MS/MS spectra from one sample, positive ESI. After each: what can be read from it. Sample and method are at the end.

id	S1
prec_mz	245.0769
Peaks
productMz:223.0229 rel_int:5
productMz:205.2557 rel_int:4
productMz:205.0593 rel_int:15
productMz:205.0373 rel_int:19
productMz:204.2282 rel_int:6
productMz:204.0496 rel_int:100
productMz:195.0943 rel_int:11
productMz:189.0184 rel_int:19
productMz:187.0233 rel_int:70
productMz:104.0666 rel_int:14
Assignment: Best ion formula, uncertain: C10H14FN2O2S+. Another ion of the same compound would help confirm this. Confidence 0.70. Retention time: 2.0 min.
Assigned peaks: 204.0496 C8H11FNO2S+ (loss of C2H3N); 187.0233 C8H8FO2S+ (loss of C2H6N2)

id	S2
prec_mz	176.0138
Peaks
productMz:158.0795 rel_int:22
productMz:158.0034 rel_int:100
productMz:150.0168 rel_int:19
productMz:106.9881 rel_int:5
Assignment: Probably not a sample metabolite as such: iron adduct ion, FeC5H12O3+. This scan alone may not settle the call. Confidence 0.65. Retention time: 2.3 min.

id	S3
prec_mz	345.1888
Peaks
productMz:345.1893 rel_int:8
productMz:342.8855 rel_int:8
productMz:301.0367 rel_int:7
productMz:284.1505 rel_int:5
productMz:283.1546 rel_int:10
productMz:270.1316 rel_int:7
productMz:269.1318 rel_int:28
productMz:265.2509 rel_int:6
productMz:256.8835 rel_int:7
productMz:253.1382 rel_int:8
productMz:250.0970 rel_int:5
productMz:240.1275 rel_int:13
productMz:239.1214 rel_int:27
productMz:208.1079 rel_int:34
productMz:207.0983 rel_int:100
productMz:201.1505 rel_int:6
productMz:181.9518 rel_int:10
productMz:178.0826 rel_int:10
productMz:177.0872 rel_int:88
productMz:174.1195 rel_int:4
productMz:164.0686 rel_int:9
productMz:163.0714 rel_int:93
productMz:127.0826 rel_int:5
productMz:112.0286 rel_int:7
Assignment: No confident formula. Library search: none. Retention time: 3.4 min.

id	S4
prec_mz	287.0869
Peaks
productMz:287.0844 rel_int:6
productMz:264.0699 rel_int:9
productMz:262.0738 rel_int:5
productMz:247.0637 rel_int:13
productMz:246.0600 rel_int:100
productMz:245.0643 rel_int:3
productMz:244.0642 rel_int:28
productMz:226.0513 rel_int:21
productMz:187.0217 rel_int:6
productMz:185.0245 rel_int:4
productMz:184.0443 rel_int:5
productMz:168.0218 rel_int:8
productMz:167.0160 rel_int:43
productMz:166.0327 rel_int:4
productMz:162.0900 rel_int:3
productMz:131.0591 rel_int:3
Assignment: Best ion formula, uncertain: C12H16FN2O3S+. Another ion of the same compound would help confirm this. Confidence 0.70. Retention time: 3.5 min.
Assigned peaks: 287.0844 C12H16FN2O3S+ precursor; 246.0600 C10H13FNO3S+ (loss of C2H3N); 184.0443 C5H11FNO3S+ (loss of C7H5N)

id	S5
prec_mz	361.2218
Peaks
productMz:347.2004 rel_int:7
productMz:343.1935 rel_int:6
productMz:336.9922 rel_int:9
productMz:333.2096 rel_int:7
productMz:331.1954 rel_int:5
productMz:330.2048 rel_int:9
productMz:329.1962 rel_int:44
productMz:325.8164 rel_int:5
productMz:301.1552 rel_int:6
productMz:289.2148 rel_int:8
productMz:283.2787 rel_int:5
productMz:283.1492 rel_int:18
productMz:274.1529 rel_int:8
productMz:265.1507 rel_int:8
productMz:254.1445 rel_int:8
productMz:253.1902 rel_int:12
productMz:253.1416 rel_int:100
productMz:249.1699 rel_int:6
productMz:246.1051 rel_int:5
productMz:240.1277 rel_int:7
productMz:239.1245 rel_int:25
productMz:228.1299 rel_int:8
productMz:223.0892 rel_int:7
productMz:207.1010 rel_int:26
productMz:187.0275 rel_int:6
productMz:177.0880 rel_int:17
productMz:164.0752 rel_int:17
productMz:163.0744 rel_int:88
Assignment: Likely formula C14H28N6O5 ([M+H]+, ion C14H29N6O5+). This scan alone may not settle the call. Confidence 0.75. Retention time: 3.7 min.
Assigned peaks: 283.1492 C11H19N6O3+ (loss of C3H10O2); 265.1507 C9H21N4O5+ (loss of C5H8N2); 253.1902 C12H23N5O+•; 253.1416 C12H19N3O3+•; 228.1299 C5H18N5O5+ (loss of C9H11N); 163.0744 C10H11O2+ (loss of C4H18N6O3)
Possible structures for C14H28N6O5 [M+H]+ (probability): CCN(COC)c1nc(N(CO)COC)nc(N(COC)COC)n1 0.07; COCN(COC)c1nc(N(C)CCO)nc(N(COC)COC)n1 0.03; COCN(C)c1nc(N(CCO)COC)nc(N(COC)COC)n1 0.03; COCN(C)c1nc(N(CCO)COC)nc(N(CCO)COC)n1 0.03; not listed 0.84

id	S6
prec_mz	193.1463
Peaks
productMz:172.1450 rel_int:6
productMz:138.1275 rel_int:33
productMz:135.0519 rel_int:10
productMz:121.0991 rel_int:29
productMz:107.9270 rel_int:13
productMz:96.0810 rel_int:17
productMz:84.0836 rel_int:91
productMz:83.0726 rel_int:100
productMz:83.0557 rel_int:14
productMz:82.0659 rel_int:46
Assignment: Small ions: 138.1275 C9H16N+, 96.0810 C6H10N+, 82.0659 C5H8N+. No confident formula. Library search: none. Retention time: 4.6 min.

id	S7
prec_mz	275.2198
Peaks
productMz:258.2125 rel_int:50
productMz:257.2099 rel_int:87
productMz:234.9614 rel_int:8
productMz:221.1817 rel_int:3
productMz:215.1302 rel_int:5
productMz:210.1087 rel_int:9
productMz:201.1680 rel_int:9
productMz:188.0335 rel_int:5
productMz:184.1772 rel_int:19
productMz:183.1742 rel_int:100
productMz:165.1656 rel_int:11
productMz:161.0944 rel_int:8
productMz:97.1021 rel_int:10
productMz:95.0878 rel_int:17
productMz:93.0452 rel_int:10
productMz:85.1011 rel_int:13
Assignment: Neutral losses: H2O to 257.2099. Small ions: 85.1011 C6H13+. No confident formula. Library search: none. Retention time: 5.8 min.

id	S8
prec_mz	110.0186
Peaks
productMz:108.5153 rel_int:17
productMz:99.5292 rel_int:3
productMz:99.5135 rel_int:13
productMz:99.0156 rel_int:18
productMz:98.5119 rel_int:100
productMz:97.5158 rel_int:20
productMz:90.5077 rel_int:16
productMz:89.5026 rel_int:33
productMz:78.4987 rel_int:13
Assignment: Probably not a sample metabolite as such: magnesium adduct ion, MgC2H7O2Na+. This scan alone may not settle the call. Confidence 0.78. Retention time: 5.9 min.

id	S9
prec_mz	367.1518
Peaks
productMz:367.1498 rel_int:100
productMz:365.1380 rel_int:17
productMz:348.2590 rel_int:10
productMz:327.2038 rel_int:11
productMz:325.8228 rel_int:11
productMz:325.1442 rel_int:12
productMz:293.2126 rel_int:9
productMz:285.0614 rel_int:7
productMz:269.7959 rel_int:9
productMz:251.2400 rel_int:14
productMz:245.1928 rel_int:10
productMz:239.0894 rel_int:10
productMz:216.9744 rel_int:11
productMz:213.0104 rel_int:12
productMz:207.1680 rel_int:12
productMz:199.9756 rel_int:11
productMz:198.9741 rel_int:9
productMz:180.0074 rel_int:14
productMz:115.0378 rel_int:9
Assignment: Best ion formula, uncertain: C20H24NaO5+. Retention time: 6.0 min.

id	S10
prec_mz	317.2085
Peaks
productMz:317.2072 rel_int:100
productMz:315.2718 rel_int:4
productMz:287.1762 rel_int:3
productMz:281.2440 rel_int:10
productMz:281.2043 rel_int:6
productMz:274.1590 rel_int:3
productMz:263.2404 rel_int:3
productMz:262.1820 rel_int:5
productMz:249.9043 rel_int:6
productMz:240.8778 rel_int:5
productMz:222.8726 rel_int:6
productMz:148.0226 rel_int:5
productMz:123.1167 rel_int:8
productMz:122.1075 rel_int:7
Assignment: The ion is C18H30NaO3+. Another ion of the same compound would help confirm this. Retention time: 6.0 min.

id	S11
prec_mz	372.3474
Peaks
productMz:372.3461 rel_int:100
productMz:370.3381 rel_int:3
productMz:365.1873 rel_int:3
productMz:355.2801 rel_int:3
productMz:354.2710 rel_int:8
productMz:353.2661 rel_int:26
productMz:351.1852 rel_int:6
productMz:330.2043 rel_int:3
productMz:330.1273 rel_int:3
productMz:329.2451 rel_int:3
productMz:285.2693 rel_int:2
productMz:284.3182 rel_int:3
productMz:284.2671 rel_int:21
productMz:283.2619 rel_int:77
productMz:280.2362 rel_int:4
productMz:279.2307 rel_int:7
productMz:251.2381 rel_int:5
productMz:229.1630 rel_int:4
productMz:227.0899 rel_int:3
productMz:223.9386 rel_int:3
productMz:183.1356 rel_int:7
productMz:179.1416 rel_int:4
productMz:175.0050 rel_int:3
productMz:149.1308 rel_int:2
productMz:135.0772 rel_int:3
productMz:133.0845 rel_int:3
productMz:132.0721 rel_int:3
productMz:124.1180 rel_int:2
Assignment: Best ion formula, uncertain: C22H46NO3+. Confidence 0.89. Retention time: 6.0 min.
Assigned peaks: 372.3461 C22H46NO3+ precursor; 283.2619 C18H35O2+ (loss of C4H11NO)

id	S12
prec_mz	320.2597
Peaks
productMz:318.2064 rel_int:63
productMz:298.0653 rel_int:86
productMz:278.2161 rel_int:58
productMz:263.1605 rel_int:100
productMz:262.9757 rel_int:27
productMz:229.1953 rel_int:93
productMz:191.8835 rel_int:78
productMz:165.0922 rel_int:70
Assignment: Best ion formula, uncertain: C20H34NO2+. Retention time: 6.2 min.

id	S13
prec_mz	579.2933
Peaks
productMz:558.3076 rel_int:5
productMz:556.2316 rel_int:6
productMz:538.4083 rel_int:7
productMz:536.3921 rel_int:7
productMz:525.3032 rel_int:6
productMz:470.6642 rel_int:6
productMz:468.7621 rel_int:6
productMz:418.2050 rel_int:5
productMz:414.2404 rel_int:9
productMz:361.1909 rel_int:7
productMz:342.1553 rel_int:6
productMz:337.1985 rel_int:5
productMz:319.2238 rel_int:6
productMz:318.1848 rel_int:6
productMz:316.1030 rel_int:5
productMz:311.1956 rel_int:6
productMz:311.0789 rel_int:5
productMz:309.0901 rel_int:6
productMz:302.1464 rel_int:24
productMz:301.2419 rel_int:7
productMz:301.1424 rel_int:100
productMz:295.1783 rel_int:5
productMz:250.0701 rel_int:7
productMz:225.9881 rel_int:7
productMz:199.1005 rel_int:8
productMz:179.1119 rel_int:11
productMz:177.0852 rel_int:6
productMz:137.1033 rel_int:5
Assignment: Best ion formula, uncertain: C32H44NaO8+. Confidence 0.59. Retention time: 6.2 min.
Assigned peaks: 319.2238 C18H32NaO3+

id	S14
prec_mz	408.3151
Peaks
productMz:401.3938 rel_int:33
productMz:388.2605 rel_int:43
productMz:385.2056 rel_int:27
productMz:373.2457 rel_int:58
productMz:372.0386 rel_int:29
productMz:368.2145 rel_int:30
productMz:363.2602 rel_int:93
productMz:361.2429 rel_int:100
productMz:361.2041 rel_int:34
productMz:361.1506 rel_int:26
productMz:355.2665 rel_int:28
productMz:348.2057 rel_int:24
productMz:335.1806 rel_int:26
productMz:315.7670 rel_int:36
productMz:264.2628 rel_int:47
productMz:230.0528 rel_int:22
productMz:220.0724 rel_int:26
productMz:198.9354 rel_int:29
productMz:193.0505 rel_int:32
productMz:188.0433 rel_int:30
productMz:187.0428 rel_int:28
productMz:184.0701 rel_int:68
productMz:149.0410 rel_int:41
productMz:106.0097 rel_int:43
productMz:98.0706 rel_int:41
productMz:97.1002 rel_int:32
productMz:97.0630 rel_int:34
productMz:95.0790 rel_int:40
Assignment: Small ions: 98.0706 C4H8N3+, 97.1002 C7H13+. No confident formula. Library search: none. Retention time: 6.4 min.

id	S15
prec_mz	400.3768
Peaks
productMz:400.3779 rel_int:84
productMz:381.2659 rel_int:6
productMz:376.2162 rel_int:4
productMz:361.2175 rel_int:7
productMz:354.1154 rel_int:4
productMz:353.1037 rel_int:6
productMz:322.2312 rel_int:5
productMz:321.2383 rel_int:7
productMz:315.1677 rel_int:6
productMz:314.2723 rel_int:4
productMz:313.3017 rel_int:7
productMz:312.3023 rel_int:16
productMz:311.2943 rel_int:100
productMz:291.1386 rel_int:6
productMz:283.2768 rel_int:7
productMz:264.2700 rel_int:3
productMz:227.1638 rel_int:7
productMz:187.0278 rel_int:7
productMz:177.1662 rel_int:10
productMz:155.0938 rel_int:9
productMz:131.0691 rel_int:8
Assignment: The ion is C24H50NO3+. This scan alone may not settle the call. Confidence 0.97. Retention time: 6.5 min.
Assigned peaks: 400.3779 C24H50NO3+ precursor; 311.2943 C20H39O2+ (loss of C4H11NO); 131.0691 C6H11O3+
Possible structures for C24H50NO3 [M]+ (probability): 2-hydroxyethyl-dimethyl-(2-octadecanoyloxyethyl)azanium, CCCCCCCCCCCCCCCCCC(=O)OCC[N+](C)(C)CCO 0.42; not listed 0.58

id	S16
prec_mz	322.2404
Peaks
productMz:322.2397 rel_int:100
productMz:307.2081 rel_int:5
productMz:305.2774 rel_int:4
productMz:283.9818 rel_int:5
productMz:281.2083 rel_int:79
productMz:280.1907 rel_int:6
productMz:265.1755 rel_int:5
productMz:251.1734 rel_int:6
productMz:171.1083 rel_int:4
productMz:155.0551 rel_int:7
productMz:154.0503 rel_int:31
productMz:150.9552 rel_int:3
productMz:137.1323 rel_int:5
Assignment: No confident formula. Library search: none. Retention time: 6.7 min.

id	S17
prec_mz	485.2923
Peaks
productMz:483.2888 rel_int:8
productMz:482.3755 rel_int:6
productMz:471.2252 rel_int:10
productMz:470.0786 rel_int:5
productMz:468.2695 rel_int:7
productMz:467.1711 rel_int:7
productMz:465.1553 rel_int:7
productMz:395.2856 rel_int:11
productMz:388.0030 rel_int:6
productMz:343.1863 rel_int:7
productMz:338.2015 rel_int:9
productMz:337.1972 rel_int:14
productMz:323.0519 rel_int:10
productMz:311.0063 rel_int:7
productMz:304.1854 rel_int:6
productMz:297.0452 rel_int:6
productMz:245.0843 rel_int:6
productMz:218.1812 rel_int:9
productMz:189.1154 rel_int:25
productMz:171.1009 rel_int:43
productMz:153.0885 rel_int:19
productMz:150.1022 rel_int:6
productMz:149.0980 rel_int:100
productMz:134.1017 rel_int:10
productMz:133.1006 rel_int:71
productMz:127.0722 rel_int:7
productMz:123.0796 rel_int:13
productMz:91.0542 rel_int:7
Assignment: Best ion formula, uncertain: C29H41O6+. This scan alone may not settle the call. Much of the strong signal is not assigned to this ion. Retention time: 6.8 min.

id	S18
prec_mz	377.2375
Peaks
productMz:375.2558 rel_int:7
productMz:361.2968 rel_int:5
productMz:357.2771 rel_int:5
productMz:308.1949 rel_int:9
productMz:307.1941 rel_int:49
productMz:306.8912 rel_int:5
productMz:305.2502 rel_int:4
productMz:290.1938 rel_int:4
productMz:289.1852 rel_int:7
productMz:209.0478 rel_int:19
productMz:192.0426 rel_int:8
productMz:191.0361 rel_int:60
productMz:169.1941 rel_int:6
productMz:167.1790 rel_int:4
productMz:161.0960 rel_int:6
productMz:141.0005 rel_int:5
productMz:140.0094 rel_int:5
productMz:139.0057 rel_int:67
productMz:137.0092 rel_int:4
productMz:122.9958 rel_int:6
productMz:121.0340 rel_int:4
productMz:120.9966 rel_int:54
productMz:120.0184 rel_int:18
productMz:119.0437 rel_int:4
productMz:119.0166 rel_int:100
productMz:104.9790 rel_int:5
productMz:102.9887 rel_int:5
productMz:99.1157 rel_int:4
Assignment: Likely formula C19H36O5S ([M+H]+, ion C19H37O5S+). Confidence 0.74. Retention time: 6.8 min.
Assigned peaks: 307.1941 C15H31O4S+ (loss of C4H6O); 305.2502 C17H37O2S+ (loss of C2O3); 209.0478 C7H13O5S+ (loss of C12H24); 191.0361 C7H11O4S+ (loss of C12H26O); 169.1941 C12H25+; 167.1790 C12H23+; 161.0960 C11H13O+; 141.0005 C6H5O2S+; 139.0057 C3H7O4S+; 119.0166 C4H7O2S+

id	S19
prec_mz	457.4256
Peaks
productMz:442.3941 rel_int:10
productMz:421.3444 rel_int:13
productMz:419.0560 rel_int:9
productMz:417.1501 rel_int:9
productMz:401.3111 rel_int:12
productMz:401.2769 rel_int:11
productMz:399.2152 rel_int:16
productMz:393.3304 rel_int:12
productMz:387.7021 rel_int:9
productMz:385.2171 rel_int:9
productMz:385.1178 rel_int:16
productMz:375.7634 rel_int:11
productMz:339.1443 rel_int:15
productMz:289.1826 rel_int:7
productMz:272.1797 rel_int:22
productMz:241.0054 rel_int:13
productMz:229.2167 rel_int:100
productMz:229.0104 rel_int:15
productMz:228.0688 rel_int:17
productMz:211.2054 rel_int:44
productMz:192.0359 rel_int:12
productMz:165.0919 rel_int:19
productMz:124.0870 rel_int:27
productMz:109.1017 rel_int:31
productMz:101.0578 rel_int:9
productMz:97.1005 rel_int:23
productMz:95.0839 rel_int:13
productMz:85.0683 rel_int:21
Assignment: Best ion formula, uncertain: C28H57O4+. Retention time: 6.9 min.

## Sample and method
Organism or sample type: Homo sapiens
Instrument: maXis
Extract: methanol-water (4:1)
Material: saliva
Method: C18 reverse phase, ESI positive, maXis
Dentition stage: Mixed
Clinical group: healthy, caries free
Project: Children Saliva
